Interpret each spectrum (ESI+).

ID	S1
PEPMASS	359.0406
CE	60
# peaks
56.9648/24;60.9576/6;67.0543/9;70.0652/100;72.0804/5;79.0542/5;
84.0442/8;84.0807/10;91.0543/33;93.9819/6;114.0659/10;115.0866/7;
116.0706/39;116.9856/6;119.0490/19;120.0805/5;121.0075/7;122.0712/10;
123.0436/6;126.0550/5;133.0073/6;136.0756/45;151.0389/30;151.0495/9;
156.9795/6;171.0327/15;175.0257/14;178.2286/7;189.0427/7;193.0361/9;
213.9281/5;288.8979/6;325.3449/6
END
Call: Fragments with one fitting formula: 151.0389 C8H7O3+, 136.0756 C8H10NO+, 126.0550 C6H8NO2+, 122.0712 C6H8N3+, 120.0805 C8H10N+, 119.0490 C8H7O+, 116.0706 C5H10NO2+, 115.0866 C5H11N2O+, 114.0659 C4H8N3O+, 91.0543 C7H7+, 84.0807 C5H10N+, 84.0442 C4H6NO+, 79.0542 C6H7+, 70.0652 C4H8N+, 67.0543 C5H7+.

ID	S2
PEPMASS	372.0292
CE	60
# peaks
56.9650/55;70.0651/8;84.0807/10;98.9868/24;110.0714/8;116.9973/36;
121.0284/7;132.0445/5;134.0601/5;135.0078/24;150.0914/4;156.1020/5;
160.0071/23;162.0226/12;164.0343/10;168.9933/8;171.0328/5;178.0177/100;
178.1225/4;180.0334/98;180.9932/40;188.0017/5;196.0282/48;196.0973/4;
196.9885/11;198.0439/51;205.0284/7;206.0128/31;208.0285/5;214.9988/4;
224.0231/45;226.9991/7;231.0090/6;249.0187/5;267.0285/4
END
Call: Fragments with one fitting formula: 110.0714 C5H8N3+, 84.0807 C5H10N+, 70.0651 C4H8N+.

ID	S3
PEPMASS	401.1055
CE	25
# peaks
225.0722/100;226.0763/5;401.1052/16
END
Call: Neutral losses: C6H8O6 to 225.0722.

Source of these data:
Organism listed for the study: Homo sapiens
Dataset: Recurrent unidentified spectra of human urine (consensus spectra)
